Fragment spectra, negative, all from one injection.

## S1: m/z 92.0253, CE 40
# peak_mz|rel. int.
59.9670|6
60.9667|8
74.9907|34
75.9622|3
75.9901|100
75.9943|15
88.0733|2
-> Tentative composition C4H2N3-. May be an in-source fragment. Much of the strong signal is not assigned to this ion. The spectrum may be mixed. Eluted at 5.9 min.

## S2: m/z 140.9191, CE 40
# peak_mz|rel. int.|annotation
59.0470|10|
78.9188|100|Br-
82.0255|10|
99.0810|11|
119.8562|12|
123.0448|14|
-> Tentative composition CH2BrO3-. This scan alone may not settle the call. Eluted at 5.9 min.
Chance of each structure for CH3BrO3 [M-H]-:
- bromomethanetriol, OC(O)(O)Br 0.27
- other 0.73

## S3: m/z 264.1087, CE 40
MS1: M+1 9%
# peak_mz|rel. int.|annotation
59.0137|14|C2H3O2-
60.9930|54|CHO3-
150.9978|6|
178.0509|100|C9H8NO3-
192.0671|10|C10H10NO3-
-> Tentative composition C10H18NO7-. Eluted at 5.9 min.

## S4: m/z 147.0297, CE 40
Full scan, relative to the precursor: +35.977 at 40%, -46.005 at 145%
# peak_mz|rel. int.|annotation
57.0344|22|C3H5O-
59.0137|72|C2H3O2-
61.9881|24|
70.0312|17|
75.0084|29|C2H3O3-
85.0296|37|C4H5O2-
87.0086|41|C3H3O3-
147.0296|100|C5H7O5- precursor
-> Ion formula C5H7O5-; adduct and structure open. This scan alone may not settle the call. Eluted at 6.0 min.

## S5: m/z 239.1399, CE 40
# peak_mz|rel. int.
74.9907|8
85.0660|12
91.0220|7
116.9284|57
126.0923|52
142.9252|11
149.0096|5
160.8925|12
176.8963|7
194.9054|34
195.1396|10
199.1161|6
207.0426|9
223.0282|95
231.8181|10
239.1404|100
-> Small ions: 126.0923 C7H12NO-, 85.0660 C5H9O-. The spectrum may be mixed. Eluted at 6.0 min.

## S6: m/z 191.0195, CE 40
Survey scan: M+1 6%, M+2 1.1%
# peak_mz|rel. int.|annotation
55.0185|4|
57.0343|51|C3H5O-
59.9696|2|
67.0187|14|C4H3O-
71.0137|46|C3H3O2-
73.0295|3|
83.0138|5|C4H3O2-
85.0294|22|C4H5O2-
87.0086|15|C3H3O3-
99.0086|57|C4H3O3-
99.9258|9|
101.0243|5|C4H5O3-
129.0192|100|C5H5O4-
147.0297|3|
191.0196|5|C6H7O7- precursor
-> [M-H]- of C6H8O7; best candidate, uncertain: Citric acid, O=C(O)CC(O)(CC(=O)O)C(=O)O. Eluted at 6.0 min.
Chance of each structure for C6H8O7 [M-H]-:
- Citric acid, O=C(O)CC(O)(CC(=O)O)C(=O)O 0.66
- Glucaro-1,4-lactone, O=C1OC(C(O)C(=O)O)C(O)C1O 0.05
- other 0.29

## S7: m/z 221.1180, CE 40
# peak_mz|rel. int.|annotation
78.9587|4|
91.0186|6|
93.0344|98|C6H5O-
99.0812|12|C6H11O-
100.9333|12|
115.9209|8|
116.9286|8|
121.0302|4|C7H5O2-
135.0444|3|
136.0528|3|
137.0243|100|C7H5O3-
206.1268|12|
221.1180|60|C13H17O3- precursor
-> [M-H]- of C13H18O3; a weak lead is Hexyl salicylate, CCCCCCOC(=O)c1ccccc1O or something close to it. Class: Benzene and substituted derivatives. The spectrum may be mixed. Eluted at 6.0 min.
Chance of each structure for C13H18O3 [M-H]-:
- Hexyl salicylate, CCCCCCOC(=O)c1ccccc1O 0.39
- other 0.61

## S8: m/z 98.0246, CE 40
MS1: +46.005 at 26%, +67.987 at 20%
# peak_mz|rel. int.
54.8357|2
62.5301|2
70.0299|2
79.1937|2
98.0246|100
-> Ion formula C4H4NO2-; adduct and structure open. This scan alone may not settle the call. Eluted at 6.0 min.

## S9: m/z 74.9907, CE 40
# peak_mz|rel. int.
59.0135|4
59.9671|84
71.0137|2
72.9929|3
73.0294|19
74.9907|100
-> C2H3OS-; most likely C2H4OS as [M-H]-. No structure assigned. The spectrum may be mixed. Eluted at 6.1 min.
Chance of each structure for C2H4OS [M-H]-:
- Thioacetic acid, CC(=O)S 0.43
- other 0.57

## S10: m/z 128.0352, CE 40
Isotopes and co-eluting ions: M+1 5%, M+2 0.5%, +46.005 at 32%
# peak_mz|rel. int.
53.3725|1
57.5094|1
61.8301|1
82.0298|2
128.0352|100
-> Ion formula C5H6NO3-; adduct and structure open. This scan alone may not settle the call. Eluted at 6.1 min.

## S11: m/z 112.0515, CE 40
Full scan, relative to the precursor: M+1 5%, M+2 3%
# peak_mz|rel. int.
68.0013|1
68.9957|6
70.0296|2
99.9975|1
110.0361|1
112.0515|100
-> Ion formula C4H6N3O-; adduct and structure open. Eluted at 6.1 min.

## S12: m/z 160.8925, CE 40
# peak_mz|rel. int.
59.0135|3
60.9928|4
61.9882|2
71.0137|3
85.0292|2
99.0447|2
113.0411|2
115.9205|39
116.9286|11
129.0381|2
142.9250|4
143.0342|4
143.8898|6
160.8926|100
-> Likely inorganic or metal-containing ion. The spectrum may be mixed. Eluted at 6.1 min.

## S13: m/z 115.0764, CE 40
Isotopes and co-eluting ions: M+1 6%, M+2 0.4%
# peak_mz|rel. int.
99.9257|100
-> Ion formula C6H11O2-; adduct and structure open. May be an in-source fragment. Much of the strong signal is not assigned to this ion. Eluted at 6.2 min.

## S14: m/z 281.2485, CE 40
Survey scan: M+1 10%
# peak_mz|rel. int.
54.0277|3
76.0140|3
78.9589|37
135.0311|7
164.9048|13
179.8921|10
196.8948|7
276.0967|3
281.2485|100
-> Tentative composition C18H33O2-. This scan alone may not settle the call. Eluted at 6.2 min.

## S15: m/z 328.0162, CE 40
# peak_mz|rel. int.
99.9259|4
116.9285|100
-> Likely inorganic or metal-containing ion. Eluted at 6.2 min.

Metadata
MS platform: Thermo Q Exactive HF-X Orbitrap
Study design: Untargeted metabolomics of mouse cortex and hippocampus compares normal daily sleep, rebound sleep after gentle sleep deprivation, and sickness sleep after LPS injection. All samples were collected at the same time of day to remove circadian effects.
Preparation in this study: Tissue (10 mg) extracted in 80% methanol with heavy-labelled internal standards; HILIC ZIC-pHILIC pH 9; Q Exactive HF-X, positive/negative polarity switching, full MS; pooled QC injected regularly.
Sample: method: data-dependent MS/MS, negative mode; run type: pooled QC; chromatography: HILIC; SeQuant ZIC- pHILIC (150 x 2.1mm,5um); material: Brain
Project: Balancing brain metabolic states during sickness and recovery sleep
